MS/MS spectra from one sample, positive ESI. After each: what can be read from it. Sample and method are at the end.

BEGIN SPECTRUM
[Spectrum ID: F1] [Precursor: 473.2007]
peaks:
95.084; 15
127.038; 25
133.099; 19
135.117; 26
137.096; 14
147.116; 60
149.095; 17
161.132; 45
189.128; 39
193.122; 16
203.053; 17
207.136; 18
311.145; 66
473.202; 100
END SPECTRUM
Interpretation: Neutral losses: C12H20O10 to 149.095. Small ions: 161.132 C12H17+, 149.095 C10H13O+, 147.116 C11H15+, 137.096 C9H13O+, 135.117 C10H15+. Formula: undetermined. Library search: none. RT 3.8 min.

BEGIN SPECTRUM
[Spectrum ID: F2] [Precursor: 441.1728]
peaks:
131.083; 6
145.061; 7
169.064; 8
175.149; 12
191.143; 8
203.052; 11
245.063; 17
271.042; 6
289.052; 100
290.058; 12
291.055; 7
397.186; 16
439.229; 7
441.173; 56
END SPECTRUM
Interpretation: Main product ions: 289.052 C9H14NaO9+, 245.063 C8H14NaO7+, 203.052 C6H12NaO6+. Tentative composition C19H30NaO10+. Confidence 0.87. RT 3.7 min.

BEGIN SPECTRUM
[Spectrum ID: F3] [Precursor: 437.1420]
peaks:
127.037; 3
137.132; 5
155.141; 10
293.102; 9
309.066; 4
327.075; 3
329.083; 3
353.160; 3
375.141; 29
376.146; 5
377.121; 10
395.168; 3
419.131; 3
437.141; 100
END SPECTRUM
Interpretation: Neutral losses: C2H4O2 to 377.121. Main product ions: 375.141 C18H24NaO7+, 329.083 C12H18NaO9+, 293.102 C15H17O6+, 137.132 C10H17+. Tentatively CC(O)(CC(=O)O)CC(=O)OCC1OC(OCc2ccccc2)C(O)C(O)C1O or a related isomer (C19H26O10, [M+Na]+). Confidence 0.70. RT 3.8 min.
Candidates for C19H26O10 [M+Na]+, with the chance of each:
CC(O)(CC(=O)O)CC(=O)OCC1OC(OCc2ccccc2)C(O)C(O)C1O: 0.70
other: 0.30

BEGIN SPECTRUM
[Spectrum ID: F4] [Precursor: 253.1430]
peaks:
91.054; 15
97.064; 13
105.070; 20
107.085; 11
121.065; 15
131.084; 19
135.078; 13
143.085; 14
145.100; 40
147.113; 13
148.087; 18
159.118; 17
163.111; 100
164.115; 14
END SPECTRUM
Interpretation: Neutral losses: C6H10O4 to 107.085. Ion C14H21O4+, likely [M+H]+ of C14H20O4; structure open. Confidence 0.79. RT 4.3 min.
Candidates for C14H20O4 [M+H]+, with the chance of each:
CC1CCC2(OCCO2)C2(C)CC(O)C(=O)C=C12: 0.19
other: 0.81

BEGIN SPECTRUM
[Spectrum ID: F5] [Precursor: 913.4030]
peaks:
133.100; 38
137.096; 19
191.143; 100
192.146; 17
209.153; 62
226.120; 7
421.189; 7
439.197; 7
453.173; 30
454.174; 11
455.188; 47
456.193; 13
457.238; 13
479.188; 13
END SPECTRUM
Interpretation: Fragment formulas: 455.188 C22H31O10+, 209.153 C13H21O2+, 191.143 C13H19O+. Tentative composition C44H65O20+. Confidence 0.51. RT 4.3 min.

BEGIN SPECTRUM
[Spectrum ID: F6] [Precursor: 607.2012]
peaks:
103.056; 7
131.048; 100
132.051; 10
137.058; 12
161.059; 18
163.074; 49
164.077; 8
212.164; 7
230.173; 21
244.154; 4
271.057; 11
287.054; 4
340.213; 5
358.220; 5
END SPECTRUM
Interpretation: Tentative composition C29H35O14+. This ion alone may not settle the call. Confidence 0.75. RT 3.8 min.

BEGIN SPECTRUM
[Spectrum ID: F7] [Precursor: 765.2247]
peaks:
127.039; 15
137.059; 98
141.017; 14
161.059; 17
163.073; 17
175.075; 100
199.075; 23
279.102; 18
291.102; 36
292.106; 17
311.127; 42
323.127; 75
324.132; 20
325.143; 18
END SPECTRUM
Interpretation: Small ions: 127.039 C6H7O3+. Formula: undetermined. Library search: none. RT 4.0 min.

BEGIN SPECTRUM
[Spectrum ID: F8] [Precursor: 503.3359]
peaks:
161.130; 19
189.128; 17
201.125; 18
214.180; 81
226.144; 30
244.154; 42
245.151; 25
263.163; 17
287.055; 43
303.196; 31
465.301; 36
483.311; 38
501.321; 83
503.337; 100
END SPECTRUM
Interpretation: The ion is C30H47O6+. RT 4.6 min.

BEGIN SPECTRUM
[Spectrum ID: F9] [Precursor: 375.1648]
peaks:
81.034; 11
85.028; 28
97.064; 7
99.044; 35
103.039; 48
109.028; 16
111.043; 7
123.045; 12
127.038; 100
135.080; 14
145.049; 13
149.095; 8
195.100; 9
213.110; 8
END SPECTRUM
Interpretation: Main product ions: 135.080 C9H11O+, 127.038 C6H7O3+, 109.028 C6H5O2+, 103.039 C4H7O3+, 99.044 C5H7O2+, 85.028 C4H5O2+. Tentative composition C17H27O9+. Confidence 0.51. RT 3.7 min.

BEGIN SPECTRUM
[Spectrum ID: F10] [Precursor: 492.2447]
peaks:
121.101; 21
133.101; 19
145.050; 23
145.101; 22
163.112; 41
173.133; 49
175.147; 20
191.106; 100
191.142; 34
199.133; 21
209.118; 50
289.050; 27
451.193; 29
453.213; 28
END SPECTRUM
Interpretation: Tentative composition C22H38NO11+. This ion alone may not settle the call. Confidence 0.76. RT 3.6 min.

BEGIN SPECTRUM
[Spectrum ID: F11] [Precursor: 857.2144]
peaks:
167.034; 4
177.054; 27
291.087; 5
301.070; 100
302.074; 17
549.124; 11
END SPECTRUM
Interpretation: Main product ions: 549.124 C25H25O14+, 301.070 C16H13O6+, 291.087 C15H15O6+, 177.054 C10H9O3+. Ion C40H41O21+, likely [M+H]+ of C40H40O21; structure open. Likely class: Flavonoids. Confidence 0.88. RT 4.7 min.

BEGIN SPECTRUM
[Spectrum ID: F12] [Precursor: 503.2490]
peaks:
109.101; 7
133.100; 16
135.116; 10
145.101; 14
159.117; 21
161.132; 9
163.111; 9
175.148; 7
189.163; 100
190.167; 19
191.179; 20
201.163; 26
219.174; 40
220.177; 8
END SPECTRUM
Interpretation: Tentative composition C24H39O11+. Confidence 0.60. RT 4.2 min.

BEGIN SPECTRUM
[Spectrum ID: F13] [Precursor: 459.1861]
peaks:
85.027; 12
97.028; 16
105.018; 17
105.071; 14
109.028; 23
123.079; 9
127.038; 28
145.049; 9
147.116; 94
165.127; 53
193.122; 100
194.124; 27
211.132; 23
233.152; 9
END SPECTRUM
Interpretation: Ion C21H31O11+, likely [M+H]+ of C21H30O11; structure open. Confidence 0.76. RT 4.6 min.

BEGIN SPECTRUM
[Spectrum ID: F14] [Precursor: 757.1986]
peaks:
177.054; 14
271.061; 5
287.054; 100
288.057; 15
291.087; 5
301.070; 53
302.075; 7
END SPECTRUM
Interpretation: Ion C36H37O18+, likely [M]+ of C36H37O18; structure open. Likely class: Flavonoids. Confidence 0.84. RT 4.3 min.
Candidates, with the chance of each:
COc1cc(C=CC(=O)OCC2OC(Oc3cc4c(O)cc(O)cc4[o+]c3-c3ccc(O)c(O)c3)C(OC3OCC(O)C(O)C3O)C(O)C2O)ccc1O as [M]+ (in silico): 0.16
COc1cc(C=CC(=O)OCC2(O)COC(OC3C(Oc4cc(O)c5c(=O)cc(-c6ccc(O)c(O)c6)oc5c4)OC(CO)C(O)C3O)C2O)ccc1O as [M+H]+: 0.03
other: 0.81

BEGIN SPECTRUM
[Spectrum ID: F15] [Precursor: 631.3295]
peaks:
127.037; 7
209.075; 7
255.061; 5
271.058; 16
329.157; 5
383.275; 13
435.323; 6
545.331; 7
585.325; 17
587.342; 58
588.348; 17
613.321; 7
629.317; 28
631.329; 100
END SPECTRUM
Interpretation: Formula: undetermined. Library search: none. RT 4.6 min.

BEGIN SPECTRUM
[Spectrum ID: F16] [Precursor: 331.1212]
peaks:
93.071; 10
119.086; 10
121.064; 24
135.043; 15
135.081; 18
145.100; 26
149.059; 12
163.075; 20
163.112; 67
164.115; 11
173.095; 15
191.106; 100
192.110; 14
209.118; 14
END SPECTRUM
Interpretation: Small ions: 163.112 C11H15O+, 145.100 C11H13+, 119.086 C9H11+. Formula: undetermined. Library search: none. RT 3.9 min.

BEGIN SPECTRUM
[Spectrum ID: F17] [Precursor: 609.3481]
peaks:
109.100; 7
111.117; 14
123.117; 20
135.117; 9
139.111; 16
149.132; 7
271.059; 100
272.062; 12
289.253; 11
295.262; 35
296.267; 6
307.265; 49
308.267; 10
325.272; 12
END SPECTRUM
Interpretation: Small ions: 149.132 C11H17+, 135.117 C10H15+, 123.117 C9H15+, 111.117 C8H15+. Formula: undetermined. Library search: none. RT 4.6 min.

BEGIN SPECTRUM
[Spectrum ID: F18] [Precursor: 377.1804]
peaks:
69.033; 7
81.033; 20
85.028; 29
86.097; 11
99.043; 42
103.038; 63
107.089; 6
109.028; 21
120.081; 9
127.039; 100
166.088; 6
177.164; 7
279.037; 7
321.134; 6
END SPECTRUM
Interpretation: Small ions: 127.039 C6H7O3+, 109.028 C6H5O2+, 103.038 C4H7O3+, 86.097 C5H12N+, 85.028 C4H5O2+. Tentative formulas, best first: C18H25N4O5+ 0.10. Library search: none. RT 4.0 min.

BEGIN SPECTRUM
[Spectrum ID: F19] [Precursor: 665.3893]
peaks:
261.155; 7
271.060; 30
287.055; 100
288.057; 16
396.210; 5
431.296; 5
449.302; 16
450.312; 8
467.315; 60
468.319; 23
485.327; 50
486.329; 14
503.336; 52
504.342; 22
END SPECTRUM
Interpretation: Neutral losses: C6H10O5 to 503.336, C6H12O6 to 485.327. Ion C36H57O11+, likely [M+H]+ of C36H56O11; structure open. Confidence 0.84. RT 4.5 min.

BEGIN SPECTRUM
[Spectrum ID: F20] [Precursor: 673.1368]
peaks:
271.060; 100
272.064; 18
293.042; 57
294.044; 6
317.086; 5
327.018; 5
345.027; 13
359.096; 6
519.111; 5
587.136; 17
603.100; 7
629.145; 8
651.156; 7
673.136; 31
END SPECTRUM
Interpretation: Neutral losses: C3H2O3 to 587.136. Main product ions: 293.042 C15H10NaO5+, 271.060 C15H11O5+. Tentatively Malonylapiin, O=C(O)CC(=O)OCC1OC(Oc2cc(O)c3c(=O)cc(-c4ccc(O)cc4)oc3c2)C(OC2OCC(O)(CO)C2O)C(O)C1O or a related isomer (C29H30O17, [M+Na]+). Likely class: Flavonoids. Confidence 0.52. RT 4.3 min.
Candidates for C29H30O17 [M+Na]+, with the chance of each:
Malonylapiin, O=C(O)CC(=O)OCC1OC(Oc2cc(O)c3c(=O)cc(-c4ccc(O)cc4)oc3c2)C(OC2OCC(O)(CO)C2O)C(O)C1O: 0.10
other: 0.90

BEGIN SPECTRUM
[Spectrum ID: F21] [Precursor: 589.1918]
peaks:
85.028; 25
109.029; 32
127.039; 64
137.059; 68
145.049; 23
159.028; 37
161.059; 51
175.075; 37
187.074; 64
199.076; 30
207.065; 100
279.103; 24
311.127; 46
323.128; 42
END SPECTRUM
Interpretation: Fragment formulas: 323.128 C20H19O4+, 311.127 C19H19O4+, 207.065 C11H11O4+, 187.074 C12H11O2+, 161.059 C10H9O2+, 127.039 C6H7O3+. Tentative composition C29H33O13+. Confidence 0.82. RT 3.8 min.

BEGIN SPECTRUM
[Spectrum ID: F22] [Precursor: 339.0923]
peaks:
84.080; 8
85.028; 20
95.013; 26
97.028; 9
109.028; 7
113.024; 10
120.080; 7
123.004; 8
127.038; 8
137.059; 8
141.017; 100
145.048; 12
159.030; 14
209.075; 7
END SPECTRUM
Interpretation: Neutral losses: C6H12O6 to 159.030. Ion C12H19O11+, likely [M+H]+ of C12H18O11; structure open. Confidence 0.81. RT 3.9 min.

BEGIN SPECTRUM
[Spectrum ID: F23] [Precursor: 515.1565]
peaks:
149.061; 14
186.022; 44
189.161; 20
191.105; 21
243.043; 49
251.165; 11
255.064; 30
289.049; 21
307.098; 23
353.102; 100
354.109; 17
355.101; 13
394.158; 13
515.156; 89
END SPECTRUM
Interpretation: Neutral losses: C6H10O5 to 353.102. Formula: undetermined. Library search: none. RT 3.7 min.

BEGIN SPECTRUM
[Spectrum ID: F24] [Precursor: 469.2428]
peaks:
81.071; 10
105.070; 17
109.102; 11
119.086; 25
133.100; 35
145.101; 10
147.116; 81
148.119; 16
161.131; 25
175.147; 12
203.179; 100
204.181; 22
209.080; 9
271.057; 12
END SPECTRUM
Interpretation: Peaks explained: 203.179 C15H23+, 147.116 C11H15+, 133.100 C10H13+. Tentative composition C24H37O9+. Confidence 0.53. RT 4.5 min.

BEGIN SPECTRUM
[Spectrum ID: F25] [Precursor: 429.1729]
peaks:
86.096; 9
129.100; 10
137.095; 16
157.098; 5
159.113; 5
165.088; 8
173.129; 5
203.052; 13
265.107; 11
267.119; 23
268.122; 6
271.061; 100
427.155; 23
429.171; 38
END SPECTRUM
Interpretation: Neutral losses: C6H10O5 to 267.119. Small ions: 86.096 C5H12N+. Formula: undetermined. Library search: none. RT 3.9 min.

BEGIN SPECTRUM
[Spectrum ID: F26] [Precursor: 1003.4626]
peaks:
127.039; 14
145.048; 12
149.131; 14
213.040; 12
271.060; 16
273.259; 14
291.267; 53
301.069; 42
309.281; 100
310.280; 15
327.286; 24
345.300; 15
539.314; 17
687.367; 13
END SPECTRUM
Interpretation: Small ions: 127.039 C6H7O3+. Formula: undetermined. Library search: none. RT 4.7 min.

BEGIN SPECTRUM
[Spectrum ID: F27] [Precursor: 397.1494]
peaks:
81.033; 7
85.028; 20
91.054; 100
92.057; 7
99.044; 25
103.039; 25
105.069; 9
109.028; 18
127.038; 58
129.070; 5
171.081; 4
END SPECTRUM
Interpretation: The ion is C19H25O9+. Confidence 0.99. RT 3.8 min.
Candidates, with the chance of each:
CC(O)(CC(=O)O)CC(=O)OCC1OC(OCc2ccccc2)C(O)C(O)C1O as [M+H-H2O]+: 0.30
CC(=O)OCC1OC(OCc2ccccc2)C(O)C(OC(C)=O)C1OC(C)=O as [M+H]+: 0.12
other: 0.58

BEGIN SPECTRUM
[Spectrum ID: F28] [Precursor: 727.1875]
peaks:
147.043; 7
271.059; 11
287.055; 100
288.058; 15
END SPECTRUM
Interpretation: Tentative composition C35H35O17+. Confidence 0.61. RT 4.3 min.
Candidates, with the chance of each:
O=C(C=Cc1ccc(O)cc1)OCC1OC(Oc2cc3c(O)cc(O)cc3[o+]c2-c2ccc(O)c(O)c2)C(OC2OCC(O)C(O)C2O)C(O)C1O as [M]+: 0.16
O=C(C=Cc1ccc(O)cc1)OCC1OC(Oc2cc3c(O)cc(O)cc3[o+]c2-c2ccc(O)c(O)c2)C(OC2OC(CO)C(O)C2O)C(O)C1O as [M]+: 0.05
O=C(C=Cc1ccc(O)cc1)OCC1OC(Oc2cc3c(O)cc(=O)cc-3oc2-c2ccc(O)c(O)c2)C(OC2OCC(O)C(O)C2O)C(O)C1O as [M+H]+: 0.03
other: 0.76

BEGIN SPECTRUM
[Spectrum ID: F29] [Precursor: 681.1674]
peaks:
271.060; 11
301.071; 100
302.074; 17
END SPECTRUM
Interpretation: Assigned ions: 301.071 C16H13O6+, 271.060 C15H11O5+. Tentatively Chrysoeriol 7-O-(6''-malonyl-apiosyl-glucoside), COc1cc(-c2cc(=O)c3c(O)cc(OC4OC(COC(=O)CC(=O)O)C(O)C(O)C4OC4OCC(O)(CO)C4O)cc3o2)ccc1O or a related isomer (C30H32O18, [M+H]+). Likely class: Flavonoids. Confidence 0.51. RT 4.3 min.

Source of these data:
Organism listed for the study: Homo sapiens
Instrument: maXis
Material: celery
Extract: ethanol
Method: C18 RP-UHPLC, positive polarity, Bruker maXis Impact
Data set: CIAO C18-LC-MS/MS Positive Polarity
Tags: fecal, plasma, food
MassIVE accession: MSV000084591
